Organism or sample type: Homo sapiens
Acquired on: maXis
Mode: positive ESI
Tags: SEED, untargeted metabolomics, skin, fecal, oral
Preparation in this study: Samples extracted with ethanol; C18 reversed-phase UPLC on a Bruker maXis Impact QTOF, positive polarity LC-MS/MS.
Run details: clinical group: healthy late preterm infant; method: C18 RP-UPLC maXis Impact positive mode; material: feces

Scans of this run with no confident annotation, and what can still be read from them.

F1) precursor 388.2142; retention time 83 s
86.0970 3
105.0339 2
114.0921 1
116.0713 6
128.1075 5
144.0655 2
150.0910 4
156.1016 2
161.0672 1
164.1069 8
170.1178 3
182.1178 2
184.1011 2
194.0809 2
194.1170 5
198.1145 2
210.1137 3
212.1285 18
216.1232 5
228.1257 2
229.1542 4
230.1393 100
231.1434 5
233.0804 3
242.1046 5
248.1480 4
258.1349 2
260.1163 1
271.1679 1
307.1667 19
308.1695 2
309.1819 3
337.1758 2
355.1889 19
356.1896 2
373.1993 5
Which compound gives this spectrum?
Candidate ion formulas, none certain: C22H30NO5+ (92% of fragment height). By mass alone: 116.0713 C5H10NO2+.

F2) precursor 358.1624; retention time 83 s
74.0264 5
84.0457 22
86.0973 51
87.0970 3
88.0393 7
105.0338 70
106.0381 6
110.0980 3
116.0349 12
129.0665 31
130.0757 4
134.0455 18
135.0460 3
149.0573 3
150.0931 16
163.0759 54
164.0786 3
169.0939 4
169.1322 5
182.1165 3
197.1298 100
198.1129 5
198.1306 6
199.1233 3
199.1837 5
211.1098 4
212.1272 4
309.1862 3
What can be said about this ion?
C15H24N3O7+; most likely C15H23N3O7 as [M+H]+. No structure assigned.

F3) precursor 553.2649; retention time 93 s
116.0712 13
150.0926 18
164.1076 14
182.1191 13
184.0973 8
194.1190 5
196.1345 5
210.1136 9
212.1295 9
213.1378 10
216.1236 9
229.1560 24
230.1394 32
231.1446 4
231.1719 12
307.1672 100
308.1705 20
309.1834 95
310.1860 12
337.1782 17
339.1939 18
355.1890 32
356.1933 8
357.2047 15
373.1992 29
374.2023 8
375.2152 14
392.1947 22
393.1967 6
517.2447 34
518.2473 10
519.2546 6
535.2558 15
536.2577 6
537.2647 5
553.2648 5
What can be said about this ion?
Best ion formula, uncertain: C23H41N2O13+.

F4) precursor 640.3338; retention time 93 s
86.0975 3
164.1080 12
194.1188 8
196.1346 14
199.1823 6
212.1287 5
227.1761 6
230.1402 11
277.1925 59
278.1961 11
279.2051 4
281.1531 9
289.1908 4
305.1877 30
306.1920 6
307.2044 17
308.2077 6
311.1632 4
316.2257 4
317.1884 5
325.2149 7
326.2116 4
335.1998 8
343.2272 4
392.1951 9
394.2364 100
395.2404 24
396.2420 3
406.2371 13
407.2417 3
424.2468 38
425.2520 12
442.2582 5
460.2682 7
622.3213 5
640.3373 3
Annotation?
Candidate ion formulas, none certain: C32H50NO12+ (97% of fragment height); C39H46NO7+ (97% of fragment height).

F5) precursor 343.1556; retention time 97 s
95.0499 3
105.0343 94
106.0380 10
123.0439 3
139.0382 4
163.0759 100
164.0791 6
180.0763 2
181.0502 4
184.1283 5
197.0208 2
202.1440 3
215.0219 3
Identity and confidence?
Tentatively Di(propylene glycol) dibenzoate, CC(COCC(C)OC(=O)c1ccccc1)OC(=O)c1ccccc1 (C20H22O5, [M+H]+). Class: Benzene and substituted derivatives.
Ranked candidates for C20H22O5 [M+H]+: Di(propylene glycol) dibenzoate, CC(COCC(C)OC(=O)c1ccccc1)OC(=O)c1ccccc1, p=0.60; 2-(2-benzoyloxypropoxy)propyl benzoate, CC(COC(=O)c1ccccc1)OCC(C)OC(=O)c1ccccc1, p=0.11; 3-(3-benzoyloxypropoxy)propyl benzoate, O=C(OCCCOCCCOC(=O)c1ccccc1)c1ccccc1, p=0.10; 2-(1-benzoyloxypropan-2-yloxy)propyl benzoate, CC(COC(=O)c1ccccc1)OC(C)COC(=O)c1ccccc1, p=0.09; none of these, p=0.10

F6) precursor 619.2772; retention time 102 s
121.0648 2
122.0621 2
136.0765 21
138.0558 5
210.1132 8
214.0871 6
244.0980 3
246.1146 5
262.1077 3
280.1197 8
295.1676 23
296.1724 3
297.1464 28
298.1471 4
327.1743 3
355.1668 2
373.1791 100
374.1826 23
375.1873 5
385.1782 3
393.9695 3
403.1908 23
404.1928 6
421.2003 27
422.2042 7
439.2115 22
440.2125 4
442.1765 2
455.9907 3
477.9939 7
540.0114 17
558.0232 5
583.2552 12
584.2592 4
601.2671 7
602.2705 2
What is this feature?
Best ion formula, uncertain: C27H43N2O14+. A better scan would help confirm this.

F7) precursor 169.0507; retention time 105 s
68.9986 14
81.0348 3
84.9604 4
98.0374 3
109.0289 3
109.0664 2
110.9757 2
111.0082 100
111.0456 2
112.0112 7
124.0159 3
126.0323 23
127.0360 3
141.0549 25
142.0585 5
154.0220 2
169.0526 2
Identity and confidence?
Fragment formulas: 141.0549 C7H9O3+, 111.0082 C5H3O3+, 68.9986 C3HO2+. Tentatively 2,6-Dimethoxyquinone, COC1=CC(=O)C=C(OC)C1=O (C8H8O4, [M+H]+). Class: Organooxygen compounds.
Ranked candidates for C8H8O4 [M+H]+: 2,6-Dimethoxyquinone, COC1=CC(=O)C=C(OC)C1=O, p=0.60; 2,5-Dimethoxy-1,4-benzoquinone, COC1=CC(=O)C(OC)=CC1=O, p=0.14; 4,5-dimethoxycyclohexa-3,5-diene-1,2-dione, COC1=CC(=O)C(=O)C=C1OC, p=0.05; 3,5-dimethoxycyclohexa-3,5-diene-1,2-dione, COC1=CC(=O)C(=O)C(OC)=C1, p=0.04; none of these, p=0.17

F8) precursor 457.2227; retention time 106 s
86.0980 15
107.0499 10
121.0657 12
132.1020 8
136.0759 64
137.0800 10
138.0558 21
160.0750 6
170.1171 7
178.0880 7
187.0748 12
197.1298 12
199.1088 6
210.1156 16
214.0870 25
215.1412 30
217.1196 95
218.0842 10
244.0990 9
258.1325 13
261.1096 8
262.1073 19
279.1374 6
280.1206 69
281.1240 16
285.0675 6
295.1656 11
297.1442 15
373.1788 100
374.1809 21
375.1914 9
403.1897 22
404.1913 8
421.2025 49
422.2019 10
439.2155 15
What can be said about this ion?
C21H33N2O9+; most likely C21H32N2O9 as [M+H]+. No structure assigned. Class: Carboxylic acids and derivatives. A better scan would help confirm this.

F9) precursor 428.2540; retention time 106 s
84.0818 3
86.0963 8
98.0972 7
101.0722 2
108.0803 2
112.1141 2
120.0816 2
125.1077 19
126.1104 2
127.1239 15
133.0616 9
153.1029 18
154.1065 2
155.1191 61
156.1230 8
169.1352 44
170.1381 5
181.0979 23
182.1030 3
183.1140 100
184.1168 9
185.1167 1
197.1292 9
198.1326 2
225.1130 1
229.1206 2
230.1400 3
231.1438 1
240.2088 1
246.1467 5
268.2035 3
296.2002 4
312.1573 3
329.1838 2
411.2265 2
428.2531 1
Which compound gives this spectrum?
C19H34N5O6+; most likely C19H33N5O6 as [M+H]+. No structure assigned. Class: Carboxylic acids and derivatives. A better scan would help confirm this.

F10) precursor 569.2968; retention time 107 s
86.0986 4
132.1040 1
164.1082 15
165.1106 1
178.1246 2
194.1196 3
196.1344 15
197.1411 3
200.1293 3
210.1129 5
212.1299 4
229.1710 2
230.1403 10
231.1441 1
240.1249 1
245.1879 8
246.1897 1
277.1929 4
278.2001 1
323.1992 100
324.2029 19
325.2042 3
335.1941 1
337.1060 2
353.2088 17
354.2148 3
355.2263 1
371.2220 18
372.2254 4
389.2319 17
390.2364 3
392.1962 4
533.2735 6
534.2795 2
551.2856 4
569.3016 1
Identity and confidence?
Candidate ion formulas, none certain: C30H41N4O7+ (97% of fragment height). Neutral losses: C6H12O6 to 389.2319.

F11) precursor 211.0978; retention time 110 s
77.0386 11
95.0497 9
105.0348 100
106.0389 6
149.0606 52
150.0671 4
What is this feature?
Main product ions: 149.0606 C9H9O2+, 105.0348 C7H5O+, 77.0386 C6H5+. [M+H]+ of C11H14O4, probably 2-(2-Hydroxyethoxy)ethyl benzoate, O=C(OCCOCCO)c1ccccc1. Class: Benzene and substituted derivatives.
Ranked candidates for C11H14O4 [M+H]+: 2-(2-Hydroxyethoxy)ethyl benzoate, O=C(OCCOCCO)c1ccccc1, p=0.75; none of these, p=0.25

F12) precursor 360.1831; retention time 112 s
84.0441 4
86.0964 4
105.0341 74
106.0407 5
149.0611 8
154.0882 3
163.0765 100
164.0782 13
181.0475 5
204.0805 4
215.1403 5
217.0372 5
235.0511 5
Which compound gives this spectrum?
Peaks explained: 163.0765 C10H11O2+, 105.0341 C7H5O+. Tentatively Di(propylene glycol) dibenzoate, CC(COCC(C)OC(=O)c1ccccc1)OC(=O)c1ccccc1 (C20H22O5, [M+NH4]+). Class: Benzene and substituted derivatives.
Ranked candidates for C20H22O5 [M+NH4]+: Di(propylene glycol) dibenzoate, CC(COCC(C)OC(=O)c1ccccc1)OC(=O)c1ccccc1, p=0.62; 2-(2-benzoyloxypropoxy)propyl benzoate, CC(COC(=O)c1ccccc1)OCC(C)OC(=O)c1ccccc1, p=0.14; 2-(1-benzoyloxypropan-2-yloxy)propyl benzoate, CC(COC(=O)c1ccccc1)OC(C)COC(=O)c1ccccc1, p=0.06; 3-(3-benzoyloxypropoxy)propyl benzoate, O=C(OCCCOCCCOC(=O)c1ccccc1)c1ccccc1, p=0.04; none of these, p=0.14

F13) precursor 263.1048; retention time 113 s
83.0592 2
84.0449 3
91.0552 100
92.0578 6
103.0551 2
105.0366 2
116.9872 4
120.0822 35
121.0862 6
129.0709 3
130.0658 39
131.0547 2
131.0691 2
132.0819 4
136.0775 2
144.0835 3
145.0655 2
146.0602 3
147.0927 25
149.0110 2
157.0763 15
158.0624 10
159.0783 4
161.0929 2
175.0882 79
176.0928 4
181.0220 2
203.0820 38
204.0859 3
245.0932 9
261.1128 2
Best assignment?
[M+H]+ of C13H14N2O4; probably O=C(O)CC1NC(=O)C(Cc2ccccc2)NC1=O or a near isomer. Class: Carboxylic acids and derivatives.
Ranked candidates for C13H14N2O4 [M+H]+: O=C(O)CC1NC(=O)C(Cc2ccccc2)NC1=O, p=0.70; 6-amino-3-benzyl-1,4-oxazocane-2,5,8-trione, NC1CC(=O)OC(=O)C(Cc2ccccc2)NC1=O, p=0.04; none of these, p=0.26

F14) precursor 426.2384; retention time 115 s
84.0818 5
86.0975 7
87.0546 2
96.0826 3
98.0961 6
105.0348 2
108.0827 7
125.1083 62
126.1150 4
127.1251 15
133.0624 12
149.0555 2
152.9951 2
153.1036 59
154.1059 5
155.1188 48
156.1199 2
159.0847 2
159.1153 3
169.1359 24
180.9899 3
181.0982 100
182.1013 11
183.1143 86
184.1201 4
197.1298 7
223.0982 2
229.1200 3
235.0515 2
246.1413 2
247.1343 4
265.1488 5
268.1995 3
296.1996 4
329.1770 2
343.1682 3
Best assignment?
By mass alone: 125.1083 C7H13N2+, 98.0961 C6H12N+, 86.0975 C5H12N+.

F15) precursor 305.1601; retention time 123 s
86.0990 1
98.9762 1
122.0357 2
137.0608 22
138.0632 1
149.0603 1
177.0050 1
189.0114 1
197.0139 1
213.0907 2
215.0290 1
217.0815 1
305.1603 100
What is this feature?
[M+Na]+ of C12H26O7, probably Hexaethylene glycol, OCCOCCOCCOCCOCCOCCO. Another ion of the same compound would help confirm this.
